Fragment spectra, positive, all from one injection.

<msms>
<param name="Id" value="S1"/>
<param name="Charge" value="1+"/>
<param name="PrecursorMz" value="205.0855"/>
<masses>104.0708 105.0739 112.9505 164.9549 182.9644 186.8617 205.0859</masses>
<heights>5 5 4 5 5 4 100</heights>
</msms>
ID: Ion formula probably C12H13O3+. A better scan would help confirm this. tR 5.9 min.

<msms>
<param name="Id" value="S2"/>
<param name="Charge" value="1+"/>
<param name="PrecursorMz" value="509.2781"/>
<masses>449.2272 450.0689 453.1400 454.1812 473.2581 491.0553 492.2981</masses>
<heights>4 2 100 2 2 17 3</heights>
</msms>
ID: Composition C29H43NaO4P+; not identified further. Another ion of the same compound would help confirm this. Much of the strong signal is not assigned to this ion. tR 6.0 min.

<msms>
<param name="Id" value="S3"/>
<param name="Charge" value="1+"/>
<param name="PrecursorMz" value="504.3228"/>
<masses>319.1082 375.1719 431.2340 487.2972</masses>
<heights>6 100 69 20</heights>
<annotation>"C17H20O4P+" "C21H28O4P+" "C25H36O4P+ loss of C4H11N" "C29H44O4P+ loss of NH3"</annotation>
</msms>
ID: Ion formula probably C29H47NO4P+. Estimated probability 0.59. tR 6.0 min.
Chance of each structure for C29H43O4P [M+NH4]+: CC(C)(C)c1cc2c(c(C(C)(C)C)c1)OP(=O)(O)Oc1c(cc(C(C)(C)C)cc1C(C)(C)C)C2 0.47; other 0.53

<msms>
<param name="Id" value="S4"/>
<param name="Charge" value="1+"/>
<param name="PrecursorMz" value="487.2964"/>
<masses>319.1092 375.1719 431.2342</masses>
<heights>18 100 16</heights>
<annotation>"C17H20O4P+" "C21H28O4P+" "C25H36O4P+ loss of C4H8"</annotation>
</msms>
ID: [M+H]+ of C29H43O4P; best candidate, uncertain: CC(C)(C)c1cc2c(c(C(C)(C)C)c1)OP(=O)(O)Oc1c(cc(C(C)(C)C)cc1C(C)(C)C)C2. Likely class: Organic phosphoric acids and derivatives. Estimated probability 0.54. tR 6.0 min.
Chance of each structure for C29H43O4P [M+H]+: CC(C)(C)c1cc2c(c(C(C)(C)C)c1)OP(=O)(O)Oc1c(cc(C(C)(C)C)cc1C(C)(C)C)C2 0.54; CC(C)(C)c1ccc2c(C(C)(C)C)c1Cc1c(C(C)(C)C)ccc(c1C(C)(C)C)OP(=O)(O)O2 0.04; COP1(=O)Oc2c(cc(C(C)(C)C)cc2C(C)(C)C)-c2cc(C(C)(C)C)cc(C(C)(C)C)c2O1 0.04; CC(C)(C)c1cc2c(c(C(C)(C)C)c1)Cc1c(cc(C(C)(C)C)cc1C(C)(C)C)OP(=O)(O)O2 0.04; other 0.34

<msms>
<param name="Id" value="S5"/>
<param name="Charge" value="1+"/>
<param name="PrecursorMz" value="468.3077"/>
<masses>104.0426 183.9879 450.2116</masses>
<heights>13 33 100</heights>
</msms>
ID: Composition C22H47NO7P+; not identified further. A better scan would help confirm this. Much of the strong signal is not assigned to this ion. tR 6.1 min.

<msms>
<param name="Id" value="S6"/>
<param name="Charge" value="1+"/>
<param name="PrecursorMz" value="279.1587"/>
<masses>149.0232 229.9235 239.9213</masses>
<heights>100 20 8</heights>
<annotation>"C8H5O3+" "" ""</annotation>
</msms>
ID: C16H23O4+; most likely C16H22O4 as [M+H]+. No structure assigned. Likely class: Benzene and substituted derivatives. Estimated probability 0.92. tR 6.2 min.
Chance of each structure for C16H22O4 [M+H]+: Dibutyl phthalate, CCCCOC(=O)c1ccccc1C(=O)OCCCC 0.30; Diisobutyl phthalate, CC(C)COC(=O)c1ccccc1C(=O)OCC(C)C 0.08; MEHP, CCCCC(CC)COC(=O)c1ccccc1C(=O)O 0.05; Octyl hydrogen phthalate, CCCCCCCCOC(=O)c1ccccc1C(=O)O 0.05; other 0.52

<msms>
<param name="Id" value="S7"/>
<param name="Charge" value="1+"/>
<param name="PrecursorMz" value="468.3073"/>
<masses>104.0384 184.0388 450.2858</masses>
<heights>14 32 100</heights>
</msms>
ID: Ion formula probably C22H47NO7P+. Much of the strong signal is not assigned to this ion. tR 6.3 min.

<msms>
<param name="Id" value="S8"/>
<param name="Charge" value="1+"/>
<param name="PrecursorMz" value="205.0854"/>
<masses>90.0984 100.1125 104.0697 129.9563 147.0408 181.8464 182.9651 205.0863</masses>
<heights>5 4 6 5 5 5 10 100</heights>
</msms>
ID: Ion formula probably C12H13O3+. A better scan would help confirm this. tR 6.3 min.

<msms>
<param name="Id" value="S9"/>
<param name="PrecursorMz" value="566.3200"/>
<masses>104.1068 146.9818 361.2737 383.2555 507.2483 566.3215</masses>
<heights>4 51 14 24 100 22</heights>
<annotation>"C5H14NO+" "C2H5NaO4P+" "C23H37O3+" "" "C25H41NaO7P+ loss of C3H9N" "precursor"</annotation>
</msms>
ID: Probably LPC 20:4, C28H50NO7P, as [M+Na]+. Estimated probability 0.85. tR 6.5 min.

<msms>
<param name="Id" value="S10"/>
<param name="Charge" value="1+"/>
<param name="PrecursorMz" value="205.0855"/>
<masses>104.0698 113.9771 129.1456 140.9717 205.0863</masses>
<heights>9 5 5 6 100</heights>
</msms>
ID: Composition C12H13O3+; not identified further. A better scan would help confirm this. tR 6.7 min.

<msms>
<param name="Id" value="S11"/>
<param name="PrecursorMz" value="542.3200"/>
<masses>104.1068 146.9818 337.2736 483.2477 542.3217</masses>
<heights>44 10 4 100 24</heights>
<annotation>"C5H14NO+" "C2H5NaO4P+" "C21H37O3+" "C23H41NaO7P+ loss of C3H9N" "precursor"</annotation>
</msms>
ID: C26H50NNaO7P+; most likely C26H50NO7P as [M+Na]+. No structure assigned. Estimated probability 0.99. tR 6.8 min.

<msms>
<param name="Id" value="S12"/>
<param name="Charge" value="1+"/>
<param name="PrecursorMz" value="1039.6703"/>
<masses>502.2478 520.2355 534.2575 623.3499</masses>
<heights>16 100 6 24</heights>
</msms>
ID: Ion formula probably C52H101N2O14P2+. A better scan would help confirm this. Much of the strong signal is not assigned to this ion. tR 6.8 min.

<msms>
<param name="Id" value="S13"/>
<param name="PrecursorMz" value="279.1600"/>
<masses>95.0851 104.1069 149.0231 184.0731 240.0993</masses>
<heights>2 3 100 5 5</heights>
<annotation>"" "" "C8H5O3+" "" ""</annotation>
</msms>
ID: [M+H]+ of C16H22O4; a weak lead is Dibutyl phthalate, CCCCOC(=O)c1ccccc1C(=O)OCCCC or something close to it. Estimated probability 0.51. tR 6.9 min.
Chance of each structure for C16H22O4 [M+H]+: Dibutyl phthalate, CCCCOC(=O)c1ccccc1C(=O)OCCCC 0.51; Diisobutyl phthalate, CC(C)COC(=O)c1ccccc1C(=O)OCC(C)C 0.07; MEHP, CCCCC(CC)COC(=O)c1ccccc1C(=O)O 0.05; other 0.37

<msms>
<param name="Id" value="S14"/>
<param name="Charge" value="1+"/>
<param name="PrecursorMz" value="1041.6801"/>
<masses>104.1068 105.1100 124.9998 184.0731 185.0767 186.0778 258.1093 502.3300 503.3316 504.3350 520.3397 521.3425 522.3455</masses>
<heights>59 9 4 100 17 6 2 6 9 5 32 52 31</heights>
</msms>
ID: Ion formula probably C52H101N2O14P2+. The selected precursor is its M+2 isotope peak. Estimated probability 0.53. tR 6.9 min.

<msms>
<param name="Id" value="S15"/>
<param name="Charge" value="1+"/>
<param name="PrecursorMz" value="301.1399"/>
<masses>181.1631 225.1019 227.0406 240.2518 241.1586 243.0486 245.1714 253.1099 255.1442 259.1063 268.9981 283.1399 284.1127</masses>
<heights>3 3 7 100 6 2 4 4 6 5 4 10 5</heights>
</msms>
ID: Composition C16H22NaO4+; not identified further. Another ion of the same compound would help confirm this. Much of the strong signal is not assigned to this ion. tR 7.0 min.

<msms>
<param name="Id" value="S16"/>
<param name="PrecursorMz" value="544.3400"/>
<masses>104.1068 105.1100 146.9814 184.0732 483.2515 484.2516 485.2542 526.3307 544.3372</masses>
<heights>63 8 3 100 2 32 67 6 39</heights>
<annotation>"C5H14NO+" "" "" "C5H15NO4P+" "" "" "" "C28H49NO6P+ loss of H2O" "precursor"</annotation>
</msms>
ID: Probably LPC 20:4, C28H50NO7P, as [M+H]+. Estimated probability 0.75. tR 7.0 min.

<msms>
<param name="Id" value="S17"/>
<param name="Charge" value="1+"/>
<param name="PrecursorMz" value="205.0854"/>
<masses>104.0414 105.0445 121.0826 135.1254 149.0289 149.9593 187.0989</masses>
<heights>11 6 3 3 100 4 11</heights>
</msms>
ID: Ion formula probably C12H13O3+. A better scan would help confirm this. Much of the strong signal is not assigned to this ion. tR 7.1 min.

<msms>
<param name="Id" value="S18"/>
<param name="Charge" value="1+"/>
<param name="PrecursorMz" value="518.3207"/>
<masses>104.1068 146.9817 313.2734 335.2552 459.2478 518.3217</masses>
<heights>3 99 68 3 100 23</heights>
<annotation>"" "C2H5NaO4P+" "C19H37O3+" "" "C21H41NaO7P+ loss of C3H9N" "precursor"</annotation>
</msms>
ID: Tentatively the lipid LPC 16:0 (C24H50NO7P, [M+Na]+). Estimated probability 0.64. tR 7.2 min.

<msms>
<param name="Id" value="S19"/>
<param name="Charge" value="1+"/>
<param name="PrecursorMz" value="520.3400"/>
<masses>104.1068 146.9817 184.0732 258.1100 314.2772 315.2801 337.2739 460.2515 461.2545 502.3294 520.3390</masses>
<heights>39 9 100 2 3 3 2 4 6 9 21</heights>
<annotation>"C5H14NO+" "" "C5H15NO4P+" "" "" "" "" "" "" "C26H49NO6P+ loss of H2O" "precursor"</annotation>
</msms>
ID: C26H51NO7P+; most likely C26H50NO7P as [M+H]+. No structure assigned. Likely class: Glycerophospholipids. Estimated probability 0.95. tR 7.2 min.

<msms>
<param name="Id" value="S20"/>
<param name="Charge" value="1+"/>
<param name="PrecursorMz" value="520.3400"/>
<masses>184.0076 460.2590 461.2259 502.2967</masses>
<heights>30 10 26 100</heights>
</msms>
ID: Ion formula probably C26H51NO7P+. A better scan would help confirm this. Much of the strong signal is not assigned to this ion. tR 7.2 min.

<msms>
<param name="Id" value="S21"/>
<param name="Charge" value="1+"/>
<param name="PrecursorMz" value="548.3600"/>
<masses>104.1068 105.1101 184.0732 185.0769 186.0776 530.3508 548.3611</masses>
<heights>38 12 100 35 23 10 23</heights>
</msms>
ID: Tentatively the lipid LPC 20:3 (C28H52NO7P, [M+H]+). The selected precursor is its M+2 isotope peak. Estimated probability 0.57. tR 7.3 min.

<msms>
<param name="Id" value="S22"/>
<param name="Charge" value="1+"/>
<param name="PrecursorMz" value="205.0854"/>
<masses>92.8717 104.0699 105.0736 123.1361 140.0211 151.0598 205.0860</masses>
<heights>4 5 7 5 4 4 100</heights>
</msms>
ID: Ion formula probably C12H13O3+. A better scan would help confirm this. tR 7.3 min.

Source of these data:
Acquired on: LTQ Velos ETD
Preparation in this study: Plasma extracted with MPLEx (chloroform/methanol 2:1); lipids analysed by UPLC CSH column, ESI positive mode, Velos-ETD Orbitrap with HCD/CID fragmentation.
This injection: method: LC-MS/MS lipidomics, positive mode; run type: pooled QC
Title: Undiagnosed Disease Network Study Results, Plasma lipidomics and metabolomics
